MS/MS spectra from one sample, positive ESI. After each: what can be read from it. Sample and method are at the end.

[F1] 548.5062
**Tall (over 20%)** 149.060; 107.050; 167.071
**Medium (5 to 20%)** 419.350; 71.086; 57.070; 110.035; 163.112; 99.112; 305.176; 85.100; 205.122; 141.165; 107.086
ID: [M+NH4]+ of C35H62O3; a weak lead is Irganox 1076, CCCCCCCCCCCCCCCCCCOC(=O)CCc1cc(C(C)(C)C)c(O)c(C(C)(C)C)c1 or something close to it. Class: Fatty Acyls. (p = 0.64). Retention 16.1 min.
Peak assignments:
- 419.350 C27H47O3+ (loss of C8H19N)
- 205.122 C13H17O2+
- 167.071 C9H11O3+
- 163.112 C11H15O+
- 149.060 C9H9O2+
- 107.086 C8H11+
- 107.050 C7H7O+
- 71.086 C5H11+
- 57.070 C4H9+
Structure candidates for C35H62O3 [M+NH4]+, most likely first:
- Irganox 1076, CCCCCCCCCCCCCCCCCCOC(=O)CCc1cc(C(C)(C)C)c(O)c(C(C)(C)C)c1: 64%
- other: 36%

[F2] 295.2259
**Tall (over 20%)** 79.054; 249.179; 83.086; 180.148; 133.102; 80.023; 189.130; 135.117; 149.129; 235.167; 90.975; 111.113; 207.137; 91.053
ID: No confident match or formula. Retention 16.3 min.

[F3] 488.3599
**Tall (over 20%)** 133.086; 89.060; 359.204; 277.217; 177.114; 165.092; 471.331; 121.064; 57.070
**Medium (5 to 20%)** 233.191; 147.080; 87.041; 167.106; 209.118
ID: Likely CC(C)(C)CC(C)(C)c1ccc(OCCOCCOCCOCCOCCOCCO)cc1 (C26H46O7, [M+NH4]+). Class: Benzene and substituted derivatives. (p = 0.77). Retention 16.5 min.
Peak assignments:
- 471.331 C26H47O7+ (loss of NH3)
- 233.191 C16H25O+ (*CCOc1ccc(C(C)(C)CC(C)(C)C)cc1)
- 209.118 C12H17O3+
- 167.106 C10H15O2+
- 165.092 C10H13O2+
- 147.080 C10H11O+
- 121.064 C8H9O+
- 57.070 C4H9+ (*C(C)(C)C)
Structure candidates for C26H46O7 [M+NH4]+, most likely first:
- CC(C)(C)CC(C)(C)c1ccc(OCCOCCOCCOCCOCCOCCO)cc1: 77%
- other: 23%

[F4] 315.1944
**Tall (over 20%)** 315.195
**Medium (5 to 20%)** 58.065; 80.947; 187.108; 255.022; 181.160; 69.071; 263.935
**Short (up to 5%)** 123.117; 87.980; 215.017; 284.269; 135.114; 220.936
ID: Best ion formula, uncertain: C20H27O3+. This scan alone may not settle the call. Retention 16.2 min.

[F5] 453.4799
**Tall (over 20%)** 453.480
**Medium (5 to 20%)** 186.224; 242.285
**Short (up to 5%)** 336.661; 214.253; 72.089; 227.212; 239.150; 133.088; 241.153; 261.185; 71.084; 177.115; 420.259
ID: Best ion formula, uncertain: C29H61N2O+. Retention 16.2 min.

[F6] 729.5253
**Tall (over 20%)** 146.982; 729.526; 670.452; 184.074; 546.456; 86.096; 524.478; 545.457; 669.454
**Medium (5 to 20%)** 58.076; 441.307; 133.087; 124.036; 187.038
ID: Tentatively the lipid PC 30:0 (C38H76NO8P, [M+Na]+). What was isolated is the M+1 isotope of that ion. (p = 0.54). Retention 16.0 min.

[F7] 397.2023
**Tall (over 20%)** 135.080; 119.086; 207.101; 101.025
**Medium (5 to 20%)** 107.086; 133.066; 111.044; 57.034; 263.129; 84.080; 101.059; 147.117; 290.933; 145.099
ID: Unknown. Retention 16.2 min.

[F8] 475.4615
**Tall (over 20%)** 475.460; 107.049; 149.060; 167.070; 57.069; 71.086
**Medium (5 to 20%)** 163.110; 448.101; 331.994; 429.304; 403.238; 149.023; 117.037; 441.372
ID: Best ion formula, uncertain: C29H60N2NaO+. Another ion of the same compound would help confirm this. Retention 16.3 min.

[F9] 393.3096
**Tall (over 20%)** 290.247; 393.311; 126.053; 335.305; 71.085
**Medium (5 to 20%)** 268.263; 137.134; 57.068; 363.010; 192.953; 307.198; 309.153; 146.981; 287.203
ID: [M+Na]+ of C21H42N2O3; a weak lead is Myristamidopropyl betaine, CCCCCCCCCCCCCC(=O)NCCC[N+](C)(C)CC(=O)[O-] or something close to it. Class: Carboxylic acids and derivatives. (p = 0.69). Retention 16.3 min.
Peak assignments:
- 393.311 C21H42N2NaO3+ (precursor)
- 307.198 C15H28N2NaO3+ (loss of C6H14)
- 268.263 C17H34NO+ (loss of C4H8NNaO2)
- 126.053 C4H9NNaO2+
- 71.085 C5H11+
Structure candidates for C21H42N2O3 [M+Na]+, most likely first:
- Myristamidopropyl betaine, CCCCCCCCCCCCCC(=O)NCCC[N+](C)(C)CC(=O)[O-]: 69%
- other: 31%

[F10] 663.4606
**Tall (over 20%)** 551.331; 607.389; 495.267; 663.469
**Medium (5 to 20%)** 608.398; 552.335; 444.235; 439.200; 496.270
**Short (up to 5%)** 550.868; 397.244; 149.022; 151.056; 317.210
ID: Likely Tris(2,4-di-tert-butylphenyl)phosphate, CC(C)(C)c1ccc(OP(=O)(Oc2ccc(C(C)(C)C)cc2C(C)(C)C)Oc2ccc(C(C)(C)C)cc2C(C)(C)C)c(C(C)(C)C)c1 (C42H63O4P, [M+H]+). Class: Organic phosphoric acids and derivatives. (p = 0.76). Retention 16.3 min.
Peak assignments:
- 608.398 C38H57O4P+•
- 607.389 C38H56O4P+ (loss of C4H8)
- 551.331 C34H48O4P+ (loss of C8H16)
- 495.267 C30H40O4P+ (loss of C12H24)
Structure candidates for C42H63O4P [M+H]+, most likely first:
- Tris(2,4-di-tert-butylphenyl)phosphate, CC(C)(C)c1ccc(OP(=O)(Oc2ccc(C(C)(C)C)cc2C(C)(C)C)Oc2ccc(C(C)(C)C)cc2C(C)(C)C)c(C(C)(C)C)c1: 76%
- tris(3,5-ditert-butylphenyl) phosphate, CC(C)(C)c1cc(OP(=O)(Oc2cc(C(C)(C)C)cc(C(C)(C)C)c2)Oc2cc(C(C)(C)C)cc(C(C)(C)C)c2)cc(C(C)(C)C)c1: 4%
- other: 20%

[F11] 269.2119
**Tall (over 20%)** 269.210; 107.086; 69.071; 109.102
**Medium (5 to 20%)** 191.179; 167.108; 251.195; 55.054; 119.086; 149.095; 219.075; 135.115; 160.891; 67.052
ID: Best ion formula, uncertain: C16H29O3+. (p = 0.81). Retention 16.2 min.
Peak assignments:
- 269.210 C16H29O3+ (precursor)
- 191.179 C14H23+ (loss of C2H6O3)
- 167.108 C10H15O2+ (loss of C6H14O)
- 119.086 C9H11+ (loss of C7H18O3)
- 109.102 C8H13+ (loss of C8H16O3)
- 107.086 C8H11+ (loss of C8H18O3)
- 69.071 C5H9+
- 55.054 C4H7+
Structure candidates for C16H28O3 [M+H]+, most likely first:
- COC(C)(C)CCCC(C)CC=CC(C)=CC(=O)O: 13%
- CC1(C)CCCC2(C)C1CCC1(C)OC(O)C(O)C12: 6%
- NP45, CC1(C)CCCC2(C)C1CCC(C)(O)C2CC(=O)O: 6%
- other: 75%

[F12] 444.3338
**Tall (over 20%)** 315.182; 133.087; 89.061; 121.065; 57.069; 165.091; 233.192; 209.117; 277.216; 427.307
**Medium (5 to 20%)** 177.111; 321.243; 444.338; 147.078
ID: Likely CC(C)(C)CC(C)(C)c1ccc(OCCOCCOCCOCCOCCO)cc1 (C24H42O6, [M+NH4]+). Class: Benzene and substituted derivatives. (p = 0.76). Retention 16.5 min.
Peak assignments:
- 444.338 C24H46NO6+ (precursor)
- 427.307 C24H43O6+ (loss of NH3)
- 315.182 C16H27O6+ (*c1ccc(OCCOCCOCCOCCOCCO)cc1)
- 233.192 C16H25O+ (*CCOc1ccc(C(C)(C)CC(C)(C)C)cc1)
- 209.117 C12H17O3+
- 165.091 C10H13O2+
- 121.065 C8H9O+
- 57.069 C4H9+ (*C(C)(C)C)
Structure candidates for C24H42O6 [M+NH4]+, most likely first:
- CC(C)(C)CC(C)(C)c1ccc(OCCOCCOCCOCCOCCO)cc1: 76%
- other: 24%

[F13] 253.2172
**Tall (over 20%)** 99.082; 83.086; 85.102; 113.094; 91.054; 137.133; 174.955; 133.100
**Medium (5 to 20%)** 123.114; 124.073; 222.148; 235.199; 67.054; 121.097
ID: Likely formula C16H28O2 ([M+H]+, ion C16H29O2+). (p = 0.74). Retention 16.1 min.
Peak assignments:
- 137.133 C10H17+ (loss of C6H12O2)
- 99.082 C6H11O+ (loss of C10H18O)
- 91.054 C7H7+ (loss of C9H22O2)
- 85.102 C6H13+ (loss of C10H16O2)
- 83.086 C6H11+ (loss of C10H18O2)
- 67.054 C5H7+ (loss of C11H22O2)
Structure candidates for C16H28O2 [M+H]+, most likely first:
- CC1CCC2C(C1)OC1(CCCCC1)CC2(C)O: 7%
- tetradeca-9,12-dienyl acetate, CC=CCC=CCCCCCCCCOC(C)=O: 4%
- CC(=O)CCCCOC1CC2CCC1(C)C2(C)C: 3%
- other: 86%

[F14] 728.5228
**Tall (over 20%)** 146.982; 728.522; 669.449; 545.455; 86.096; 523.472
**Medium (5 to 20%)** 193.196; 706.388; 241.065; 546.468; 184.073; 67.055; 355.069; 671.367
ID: Likely formula C38H76NO8P ([M+Na]+, ion C38H76NNaO8P+). Class: Glycerophospholipids. (p = 0.72). Retention 16.2 min.
Peak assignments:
- 728.522 C38H76NNaO8P+ (precursor)
- 669.449 C35H67NaO8P+ (loss of C3H9N)
- 193.196 C14H25+
- 146.982 C2H5NaO4P+
- 86.096 C5H12N+
- 67.055 C5H7+

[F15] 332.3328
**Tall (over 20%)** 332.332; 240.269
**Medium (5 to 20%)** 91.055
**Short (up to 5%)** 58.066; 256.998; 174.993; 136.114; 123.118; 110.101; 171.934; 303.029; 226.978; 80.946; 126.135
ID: [M]+ of C23H42N; probably Benzyl-dimethyl-tetradecylammonium, CCCCCCCCCCCCCC[N+](C)(C)Cc1ccccc1 or a near isomer. Class: Benzene and substituted derivatives. This scan alone may not settle the call. (p = 0.83). Retention 16.1 min.
Peak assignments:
- 332.332 C23H42N+ (precursor)
- 240.269 C16H34N+ (loss of C7H8)
- 123.118 C9H15+
- 91.055 C7H7+
- 58.066 C3H8N+
Structure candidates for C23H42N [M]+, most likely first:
- Benzyl-dimethyl-tetradecylammonium, CCCCCCCCCCCCCC[N+](C)(C)Cc1ccccc1: 83%
- other: 17%

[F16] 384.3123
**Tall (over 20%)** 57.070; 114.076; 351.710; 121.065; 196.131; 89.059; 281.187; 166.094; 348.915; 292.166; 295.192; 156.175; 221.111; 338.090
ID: Best ion formula, uncertain: C22H42NO4+. Some main peaks are unassigned, so the spectrum may be mixed. Retention 16.5 min.

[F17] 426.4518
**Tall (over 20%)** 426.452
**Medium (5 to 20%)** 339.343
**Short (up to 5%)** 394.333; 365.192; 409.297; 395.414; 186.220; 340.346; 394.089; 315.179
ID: Best ion formula, uncertain: C27H57N2O+. What was isolated is the M+1 isotope of that ion. Retention 16.5 min.

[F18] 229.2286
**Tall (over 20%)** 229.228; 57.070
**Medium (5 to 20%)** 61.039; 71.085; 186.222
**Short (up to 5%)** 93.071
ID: [M+H]+ of C13H28N2O; a weak lead is dodecylurea, CCCCCCCCCCCCNC(N)=O or something close to it. (p = 0.50). Retention 16.5 min.
Peak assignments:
- 229.228 C13H29N2O+ (precursor)
- 186.222 C12H28N+ (loss of HNCO)
- 93.071 C7H9+ (loss of C6H20N2O)
- 71.085 C5H11+ (loss of C8H18N2O)
- 57.070 C4H9+ (loss of C9H20N2O)
Structure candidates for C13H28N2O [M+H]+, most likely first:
- dodecylurea, CCCCCCCCCCCCNC(N)=O: 50%
- other: 50%

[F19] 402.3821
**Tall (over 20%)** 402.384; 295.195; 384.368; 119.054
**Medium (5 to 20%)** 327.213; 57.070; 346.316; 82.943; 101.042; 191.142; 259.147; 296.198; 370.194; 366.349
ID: Not annotated. Retention 16.4 min.

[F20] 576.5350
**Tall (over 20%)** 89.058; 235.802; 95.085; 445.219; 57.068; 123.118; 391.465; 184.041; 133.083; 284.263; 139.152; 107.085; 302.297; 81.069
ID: No confident match or formula. Retention 16.5 min.

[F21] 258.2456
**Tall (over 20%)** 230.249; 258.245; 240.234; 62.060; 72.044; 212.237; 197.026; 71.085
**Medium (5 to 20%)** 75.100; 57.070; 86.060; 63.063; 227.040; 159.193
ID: Likely formula C15H31NO2 ([M+H]+, ion C15H32NO2+). (p = 0.89). Retention 16.5 min.
Peak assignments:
- 258.245 C15H32NO2+ (precursor)
- 240.234 C15H30NO+ (loss of H2O)
- 230.249 C14H32NO+ (loss of CO)
- 212.237 C14H30N+ (loss of CH2O2)
- 86.060 C4H8NO+ (loss of C11H24O)
- 72.044 C3H6NO+ (loss of C12H26O)
- 71.085 C5H11+ (loss of C10H21NO2)
- 62.060 C2H8NO+ (loss of C13H24O)
- 57.070 C4H9+
Structure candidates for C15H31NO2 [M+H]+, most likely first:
- CCCCCCCCCCCCN(C=O)CCO (in silico): 20%
- other: 80%

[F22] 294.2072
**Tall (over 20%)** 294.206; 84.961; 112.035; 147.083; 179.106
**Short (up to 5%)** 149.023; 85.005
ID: Best ion formula, uncertain: C17H28NO3+. This scan alone may not settle the call. Retention 16.2 min.

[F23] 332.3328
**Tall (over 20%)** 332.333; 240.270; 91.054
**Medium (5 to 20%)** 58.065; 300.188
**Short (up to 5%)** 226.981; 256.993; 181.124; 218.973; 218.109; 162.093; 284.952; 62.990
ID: Benzyl-dimethyl-tetradecylammonium, CCCCCCCCCCCCCC[N+](C)(C)Cc1ccccc1 or a close isomer (C23H42N, [M]+). Class: Benzene and substituted derivatives. This scan alone may not settle the call. (p = 0.90). Retention 16.6 min.
Peak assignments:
- 332.333 C23H42N+ (precursor)
- 240.270 C16H34N+ (loss of C7H8)
- 91.054 C7H7+
- 58.065 C3H8N+
Structure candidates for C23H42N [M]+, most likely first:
- Benzyl-dimethyl-tetradecylammonium, CCCCCCCCCCCCCC[N+](C)(C)Cc1ccccc1: 42%
- other: 58%

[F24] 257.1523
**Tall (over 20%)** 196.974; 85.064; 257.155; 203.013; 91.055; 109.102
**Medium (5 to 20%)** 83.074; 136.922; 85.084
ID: No annotation. Retention 16.2 min.

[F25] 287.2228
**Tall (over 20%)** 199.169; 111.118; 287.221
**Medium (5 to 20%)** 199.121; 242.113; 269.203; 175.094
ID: Likely formula C16H30O4 ([M+H]+, ion C16H31O4+). (p = 0.85). Retention 16.4 min.
Peak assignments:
- 287.221 C16H31O4+ (precursor)
- 199.169 C12H23O2+ (loss of C4H8O2)
- 111.118 C8H15+ (loss of C8H16O4)
Structure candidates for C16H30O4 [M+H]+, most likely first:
- 2,2,4-Trimethyl-1,3-pentadienol diisobutyrate, CC(C)C(=O)OCC(C)(C)C(OC(=O)C(C)C)C(C)C: 14%
- other: 86%

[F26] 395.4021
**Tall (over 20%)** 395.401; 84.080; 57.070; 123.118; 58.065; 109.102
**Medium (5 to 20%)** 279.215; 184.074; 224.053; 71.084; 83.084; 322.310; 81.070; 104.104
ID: Ranked ion formulas (unconfirmed): C25H51N2O+ (63% of fragment height). Top candidate: [M+H]+ of C25H50N2O. Under C25H51N2O+: fragments: 322.310 C21H40NO+, 123.118 C9H15+, 109.102 C8H13+, 84.080 C5H10N+, 81.070 C6H9+, 58.065 C3H8N+, 57.070 C4H9+. Retention 16.2 min.

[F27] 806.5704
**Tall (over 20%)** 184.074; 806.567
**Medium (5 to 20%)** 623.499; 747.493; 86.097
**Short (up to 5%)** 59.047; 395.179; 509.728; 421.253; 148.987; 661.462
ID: Likely formula C46H80NO8P ([M+H]+, ion C46H81NO8P+). Class: Glycerophospholipids. This scan alone may not settle the call. (p = 0.83). Retention 16.1 min.
Peak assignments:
- 806.567 C46H81NO8P+ (precursor)
- 747.493 C43H72O8P+ (loss of C3H9N)
- 184.074 C5H15NO4P+
- 86.097 C5H12N+

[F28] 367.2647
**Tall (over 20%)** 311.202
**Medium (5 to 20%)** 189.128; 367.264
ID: Best ion formula, uncertain: C25H35O2+. (p = 0.79). Retention 16.4 min.
Peak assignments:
- 367.264 C25H35O2+ (precursor)
- 311.202 C21H27O2+ (loss of C4H8)
- 189.128 C13H17O+ (loss of C12H18O)

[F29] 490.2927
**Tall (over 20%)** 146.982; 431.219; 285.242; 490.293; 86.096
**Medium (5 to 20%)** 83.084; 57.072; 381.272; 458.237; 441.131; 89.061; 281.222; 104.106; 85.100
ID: Tentatively the lipid LPC 14:0 (C22H46NO7P, [M+Na]+). (p = 0.64). Retention 16.5 min.
Peak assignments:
- 490.293 C22H46NNaO7P+ (precursor)
- 431.219 C19H37NaO7P+ (loss of C3H9N)
- 285.242 C17H33O3+
- 146.982 C2H5NaO4P+
- 104.106 C5H14NO+
- 86.096 C5H12N+
- 85.100 C6H13+

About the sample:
Species: Mus musculus
Instrument: 6545 Q-TOF LC/MS
Health: ARDS
Treatment: ARDS, engineered EVs (IL10)
Extract: chloroform-methanol-water (1:3:1)
Material: bronchoalveolar lavage fluid
Latitude and longitude as deposited: 40.00 N, 83.02 W
Title: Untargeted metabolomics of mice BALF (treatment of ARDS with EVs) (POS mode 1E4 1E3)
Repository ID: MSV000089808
